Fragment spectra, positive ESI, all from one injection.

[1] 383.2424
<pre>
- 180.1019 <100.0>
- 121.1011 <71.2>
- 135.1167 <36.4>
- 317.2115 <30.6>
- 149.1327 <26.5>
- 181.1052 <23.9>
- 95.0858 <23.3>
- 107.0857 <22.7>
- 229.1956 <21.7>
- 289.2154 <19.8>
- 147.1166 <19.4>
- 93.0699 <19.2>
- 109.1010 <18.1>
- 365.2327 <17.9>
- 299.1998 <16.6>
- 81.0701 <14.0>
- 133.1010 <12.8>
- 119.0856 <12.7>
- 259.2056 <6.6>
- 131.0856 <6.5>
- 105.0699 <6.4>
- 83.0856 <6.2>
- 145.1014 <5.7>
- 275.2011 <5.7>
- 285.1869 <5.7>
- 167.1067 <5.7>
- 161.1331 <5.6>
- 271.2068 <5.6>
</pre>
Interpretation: Ion formula C21H35O6+; adduct and structure open. This ion alone may not settle the call. It comes off at 3.4 min.
Peaks:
  m/z 81.0701 C6H9+
  m/z 83.0856 C6H11+
  m/z 93.0699 C7H9+
  m/z 95.0858 C7H11+
  m/z 105.0699 C8H9+
  m/z 107.0857 C8H11+
  m/z 109.1010 C8H13+
  m/z 119.0856 C9H11+
  m/z 121.1011 C9H13+
  m/z 131.0856 C10H11+
  m/z 133.1010 C10H13+
  m/z 135.1167 C10H15+
  m/z 145.1014 C11H13+
  m/z 147.1166 C11H15+
  m/z 149.1327 C11H17+
  m/z 161.1331 C12H17+
  m/z 167.1067 C10H15O2+
  m/z 229.1956 C17H25+
  m/z 259.2056 C18H27O+
  m/z 275.2011 C18H27O2+
  m/z 289.2154 C19H29O2+
  m/z 299.1998 C20H27O2+
  m/z 317.2115 C20H29O3+
  m/z 365.2327 C21H33O5+

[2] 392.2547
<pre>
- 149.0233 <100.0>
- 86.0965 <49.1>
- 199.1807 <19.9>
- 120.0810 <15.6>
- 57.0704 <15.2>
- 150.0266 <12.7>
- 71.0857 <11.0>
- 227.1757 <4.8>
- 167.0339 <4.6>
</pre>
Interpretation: [M+H]+ of C21H33N3O4; a weak lead is Leu-Leu-Phe, CC(C)CC(N)C(=O)NC(CC(C)C)C(=O)NC(Cc1ccccc1)C(=O)O or something close to it. Likely class: Polypeptides. It comes off at 3.3 min.
Structure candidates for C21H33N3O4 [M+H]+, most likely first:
  Leu-Leu-Phe, CC(C)CC(N)C(=O)NC(CC(C)C)C(=O)NC(Cc1ccccc1)C(=O)O (23%)
  Leu-Ile-Phe, CCC(C)C(NC(=O)C(N)CC(C)C)C(=O)NC(Cc1ccccc1)C(=O)O (10%)
  Ile-Leu-Phe, CCC(C)C(N)C(=O)NC(CC(C)C)C(=O)NC(Cc1ccccc1)C(=O)O (6%)
  Ile-Ile-Phe, CCC(C)C(N)C(=O)NC(C(=O)NC(Cc1ccccc1)C(=O)O)C(C)CC (6%)
  none of these (55%)
Peaks:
  m/z 57.0704 C4H9+
  m/z 71.0857 C5H11+
  m/z 86.0965 C5H12N+
  m/z 120.0810 C8H10N+
  m/z 149.0233 C8H5O3+
  m/z 167.0339 C8H7O4+
  m/z 199.1807 C11H23N2O+
  m/z 227.1757 C12H23N2O2+

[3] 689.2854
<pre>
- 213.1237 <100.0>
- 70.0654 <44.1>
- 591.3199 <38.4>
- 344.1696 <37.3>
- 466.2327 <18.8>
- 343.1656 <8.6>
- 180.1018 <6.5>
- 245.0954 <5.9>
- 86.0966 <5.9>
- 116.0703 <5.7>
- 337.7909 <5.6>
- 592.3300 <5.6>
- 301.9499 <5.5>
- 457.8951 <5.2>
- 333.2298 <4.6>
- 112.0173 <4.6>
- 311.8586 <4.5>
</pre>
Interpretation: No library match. No formula scored well. Small ions: 116.0703 C5H10NO2+, 86.0966 C5H12N+, 70.0654 C4H8N+. Commonly read as 70.0654 (proline immonium), though other structures fit. It comes off at 3.4 min.

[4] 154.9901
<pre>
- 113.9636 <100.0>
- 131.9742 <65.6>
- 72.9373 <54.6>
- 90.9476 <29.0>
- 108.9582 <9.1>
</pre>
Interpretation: Likely inorganic or metal-containing ion. It comes off at 3.4 min.

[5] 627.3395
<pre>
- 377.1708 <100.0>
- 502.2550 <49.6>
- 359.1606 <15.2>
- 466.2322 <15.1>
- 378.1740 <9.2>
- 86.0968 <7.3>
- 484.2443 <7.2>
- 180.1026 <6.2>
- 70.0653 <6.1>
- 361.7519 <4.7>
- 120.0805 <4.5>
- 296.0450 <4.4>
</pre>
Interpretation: Ion formula probably C33H47N4O8+. It comes off at 3.4 min.
Peaks:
  m/z 70.0653 C4H8N+
  m/z 86.0968 C5H12N+
  m/z 120.0805 C8H10N+
  m/z 180.1026 C10H14NO2+
  m/z 359.1606 C19H23N2O5+
  m/z 377.1708 C19H25N2O6+
  m/z 466.2322 C26H32N3O5+
  m/z 484.2443 C26H34N3O6+
  m/z 502.2550 C26H36N3O7+

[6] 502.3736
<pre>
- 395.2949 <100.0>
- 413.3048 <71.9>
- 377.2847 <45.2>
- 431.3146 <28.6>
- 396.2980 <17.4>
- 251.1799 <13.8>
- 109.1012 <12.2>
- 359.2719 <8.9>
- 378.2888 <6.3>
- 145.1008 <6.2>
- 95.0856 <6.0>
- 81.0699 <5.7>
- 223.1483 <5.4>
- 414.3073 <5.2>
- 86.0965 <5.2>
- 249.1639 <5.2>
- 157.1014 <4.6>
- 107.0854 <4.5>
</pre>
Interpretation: Ion C27H52NO7+, likely [M+NH4]+ of C27H48O7; structure open. It comes off at 3.4 min.

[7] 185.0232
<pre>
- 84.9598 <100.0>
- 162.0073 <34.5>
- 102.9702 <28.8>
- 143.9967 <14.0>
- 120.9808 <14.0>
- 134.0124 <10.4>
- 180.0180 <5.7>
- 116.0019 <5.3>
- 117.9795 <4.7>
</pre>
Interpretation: Likely calcium adduct ion: CaC5H9N2O3+. It comes off at 3.4 min.

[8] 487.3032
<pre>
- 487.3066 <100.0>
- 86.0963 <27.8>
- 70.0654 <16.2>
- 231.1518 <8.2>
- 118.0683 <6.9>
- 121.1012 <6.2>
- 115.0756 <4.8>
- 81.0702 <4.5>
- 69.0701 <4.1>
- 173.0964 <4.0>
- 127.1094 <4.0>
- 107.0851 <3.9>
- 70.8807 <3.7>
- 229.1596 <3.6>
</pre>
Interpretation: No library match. No formula scored well. Small ions: 121.1012 C9H13+, 115.0756 C6H11O2+, 107.0851 C8H11+, 86.0963 C5H12N+, 81.0702 C6H9+, 70.0654 C4H8N+, 69.0701 C5H9+. Commonly read as 86.0963 (leucine or isoleucine immonium), 70.0654 (proline immonium), though other structures fit. It comes off at 3.3 min.

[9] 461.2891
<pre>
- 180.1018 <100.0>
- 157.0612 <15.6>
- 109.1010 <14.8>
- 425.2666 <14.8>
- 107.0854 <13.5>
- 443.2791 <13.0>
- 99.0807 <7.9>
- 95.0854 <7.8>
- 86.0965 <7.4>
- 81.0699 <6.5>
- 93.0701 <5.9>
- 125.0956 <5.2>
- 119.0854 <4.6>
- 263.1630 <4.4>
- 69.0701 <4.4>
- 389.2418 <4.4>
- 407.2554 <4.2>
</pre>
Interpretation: Ion formula probably C27H41O6+. A better scan would help confirm this. Some main peaks are unassigned, so the spectrum may be mixed. It comes off at 3.5 min.

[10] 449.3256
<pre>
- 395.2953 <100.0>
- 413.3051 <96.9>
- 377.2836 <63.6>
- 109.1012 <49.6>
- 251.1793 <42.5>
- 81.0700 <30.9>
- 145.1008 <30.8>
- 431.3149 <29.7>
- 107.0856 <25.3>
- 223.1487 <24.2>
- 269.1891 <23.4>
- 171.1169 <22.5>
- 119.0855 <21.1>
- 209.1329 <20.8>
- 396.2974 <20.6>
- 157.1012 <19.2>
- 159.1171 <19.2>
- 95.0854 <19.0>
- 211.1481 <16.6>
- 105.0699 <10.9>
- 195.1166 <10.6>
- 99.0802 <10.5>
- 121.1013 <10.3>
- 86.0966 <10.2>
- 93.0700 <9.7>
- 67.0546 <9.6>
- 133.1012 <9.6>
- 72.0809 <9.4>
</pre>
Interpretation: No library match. No formula scored well. Neutral losses: H2O to 431.3149, 2 H2O to 413.3051, 3 H2O to 395.2953. Small ions: 171.1169 C13H15+, 159.1171 C12H15+, 157.1012 C12H13+, 145.1008 C11H13+, 133.1012 C10H13+, 121.1013 C9H13+, 119.0855 C9H11+, 109.1012 C8H13+, 107.0856 C8H11+, 105.0699 C8H9+, 99.0802 C6H11O+, 95.0854 C7H11+, 93.0700 C7H9+, 86.0966 C5H12N+, 81.0700 C6H9+, 72.0809 C4H10N+, 67.0546 C5H7+. It comes off at 3.4 min.

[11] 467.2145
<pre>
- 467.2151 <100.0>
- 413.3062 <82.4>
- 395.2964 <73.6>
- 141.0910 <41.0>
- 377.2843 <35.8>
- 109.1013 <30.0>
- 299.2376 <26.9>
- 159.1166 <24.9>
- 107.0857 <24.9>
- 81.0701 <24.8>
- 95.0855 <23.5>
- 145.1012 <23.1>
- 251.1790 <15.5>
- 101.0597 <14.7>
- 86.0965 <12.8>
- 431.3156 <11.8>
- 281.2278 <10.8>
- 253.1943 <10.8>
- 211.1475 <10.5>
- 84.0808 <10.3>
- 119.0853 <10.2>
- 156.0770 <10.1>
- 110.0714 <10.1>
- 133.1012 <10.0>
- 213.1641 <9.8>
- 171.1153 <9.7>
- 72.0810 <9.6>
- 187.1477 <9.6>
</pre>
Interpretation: Ion formula probably C24H32N2NaO6+. This ion alone may not settle the call. It comes off at 3.4 min.
Peaks:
  m/z 72.0810 C4H10N+
  m/z 81.0701 C6H9+
  m/z 84.0808 C5H10N+
  m/z 86.0965 C5H12N+
  m/z 95.0855 C7H11+
  m/z 101.0597 C5H9O2+
  m/z 107.0857 C8H11+
  m/z 109.1013 C8H13+
  m/z 119.0853 C9H11+
  m/z 133.1012 C10H13+
  m/z 141.0910 C8H13O2+
  m/z 145.1012 C11H13+
  m/z 159.1166 C12H15+
  m/z 187.1477 C14H19+
  m/z 211.1475 C16H19+
  m/z 213.1641 C16H21+
  m/z 251.1790 C19H23+
  m/z 253.1943 C19H25+
  m/z 299.2376 C21H31O+
  m/z 467.2151 C24H32N2NaO6+ precursor

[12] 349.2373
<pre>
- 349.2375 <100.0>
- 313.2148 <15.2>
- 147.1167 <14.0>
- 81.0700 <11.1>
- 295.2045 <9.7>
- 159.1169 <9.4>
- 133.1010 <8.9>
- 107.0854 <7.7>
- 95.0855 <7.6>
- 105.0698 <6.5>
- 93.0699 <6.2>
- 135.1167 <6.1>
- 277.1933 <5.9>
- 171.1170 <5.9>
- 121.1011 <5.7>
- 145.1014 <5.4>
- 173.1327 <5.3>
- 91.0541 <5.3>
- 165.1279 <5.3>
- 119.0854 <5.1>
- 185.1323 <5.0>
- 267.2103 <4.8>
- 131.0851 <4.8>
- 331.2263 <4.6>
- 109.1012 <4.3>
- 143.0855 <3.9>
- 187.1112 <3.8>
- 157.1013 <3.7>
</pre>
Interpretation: Ion formula C21H33O4+; adduct and structure open. It comes off at 3.4 min.
Peaks:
  m/z 81.0700 C6H9+
  m/z 91.0541 C7H7+
  m/z 93.0699 C7H9+
  m/z 95.0855 C7H11+
  m/z 105.0698 C8H9+
  m/z 107.0854 C8H11+
  m/z 109.1012 C8H13+
  m/z 119.0854 C9H11+
  m/z 121.1011 C9H13+
  m/z 131.0851 C10H11+
  m/z 133.1010 C10H13+
  m/z 135.1167 C10H15+
  m/z 143.0855 C11H11+
  m/z 145.1014 C11H13+
  m/z 147.1167 C11H15+
  m/z 157.1013 C12H13+
  m/z 159.1169 C12H15+
  m/z 165.1279 C11H17O+
  m/z 171.1170 C13H15+
  m/z 173.1327 C13H17+
  m/z 185.1323 C14H17+
  m/z 187.1112 C13H15O+
  m/z 267.2103 C20H27+
  m/z 295.2045 C21H27O+
  m/z 331.2263 C21H31O3+
  m/z 349.2375 C21H33O4+ precursor

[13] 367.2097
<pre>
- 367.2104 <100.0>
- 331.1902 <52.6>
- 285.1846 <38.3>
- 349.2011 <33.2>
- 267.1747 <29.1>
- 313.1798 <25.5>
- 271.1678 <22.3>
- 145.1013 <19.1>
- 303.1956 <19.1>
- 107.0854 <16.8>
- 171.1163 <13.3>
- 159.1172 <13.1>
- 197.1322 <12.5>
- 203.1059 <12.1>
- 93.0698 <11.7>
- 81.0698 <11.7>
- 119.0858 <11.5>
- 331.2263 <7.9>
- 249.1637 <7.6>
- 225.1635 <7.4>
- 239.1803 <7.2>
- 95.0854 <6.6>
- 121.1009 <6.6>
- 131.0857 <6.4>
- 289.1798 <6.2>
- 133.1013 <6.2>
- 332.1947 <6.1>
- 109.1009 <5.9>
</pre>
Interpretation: Ion C20H31O6+, likely [M+H]+ of C20H30O6; structure open. It comes off at 3.4 min.
Peaks:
  m/z 81.0698 C6H9+
  m/z 93.0698 C7H9+
  m/z 95.0854 C7H11+
  m/z 107.0854 C8H11+
  m/z 109.1009 C8H13+
  m/z 119.0858 C9H11+
  m/z 121.1009 C9H13+
  m/z 131.0857 C10H11+
  m/z 133.1013 C10H13+
  m/z 145.1013 C11H13+
  m/z 159.1172 C12H15+
  m/z 171.1163 C13H15+
  m/z 197.1322 C15H17+
  m/z 203.1059 C13H15O2+
  m/z 225.1635 C17H21+
  m/z 239.1803 C18H23+
  m/z 249.1637 C19H21+
  m/z 267.1747 C19H23O+
  m/z 285.1846 C19H25O2+
  m/z 289.1798 C18H25O3+
  m/z 303.1956 C19H27O3+
  m/z 313.1798 C20H25O3+
  m/z 331.1902 C20H27O4+
  m/z 349.2011 C20H29O5+
  m/z 367.2104 C20H31O6+ precursor

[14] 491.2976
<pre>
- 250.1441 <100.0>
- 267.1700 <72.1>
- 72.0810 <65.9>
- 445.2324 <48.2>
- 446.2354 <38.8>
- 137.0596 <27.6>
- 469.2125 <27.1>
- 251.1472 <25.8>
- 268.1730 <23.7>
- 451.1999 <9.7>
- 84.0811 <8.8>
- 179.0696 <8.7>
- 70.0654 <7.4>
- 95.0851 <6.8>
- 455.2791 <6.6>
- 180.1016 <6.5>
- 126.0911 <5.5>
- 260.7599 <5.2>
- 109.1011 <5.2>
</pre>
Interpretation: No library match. No formula scored well. Small ions: 126.0911 C7H12NO+, 109.1011 C8H13+, 95.0851 C7H11+, 84.0811 C5H10N+, 72.0810 C4H10N+, 70.0654 C4H8N+. It comes off at 3.4 min.

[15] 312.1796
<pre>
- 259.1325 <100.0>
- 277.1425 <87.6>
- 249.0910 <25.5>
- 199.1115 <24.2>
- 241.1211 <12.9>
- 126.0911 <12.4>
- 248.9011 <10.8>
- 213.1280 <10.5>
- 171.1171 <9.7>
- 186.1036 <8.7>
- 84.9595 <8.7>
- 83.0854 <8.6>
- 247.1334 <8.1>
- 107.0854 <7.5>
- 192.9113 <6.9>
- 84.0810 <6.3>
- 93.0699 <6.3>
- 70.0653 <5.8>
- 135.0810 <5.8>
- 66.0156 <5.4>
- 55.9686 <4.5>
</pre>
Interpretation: Ion formula probably C16H26NO5+. It comes off at 3.3 min.
Peaks:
  m/z 83.0854 C6H11+
  m/z 93.0699 C7H9+
  m/z 107.0854 C8H11+
  m/z 135.0810 C9H11O+
  m/z 171.1171 C13H15+
  m/z 199.1115 C14H15O+
  m/z 213.1280 C15H17O+
  m/z 247.1334 C15H19O3+
  m/z 259.1325 C16H19O3+
  m/z 277.1425 C16H21O4+

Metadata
Organism or sample type: Rattus norvegicus
MS platform: maXis
Preparation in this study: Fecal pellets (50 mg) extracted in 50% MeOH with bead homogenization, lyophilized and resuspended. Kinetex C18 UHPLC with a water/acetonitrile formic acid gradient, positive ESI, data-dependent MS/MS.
Material: feces
Method: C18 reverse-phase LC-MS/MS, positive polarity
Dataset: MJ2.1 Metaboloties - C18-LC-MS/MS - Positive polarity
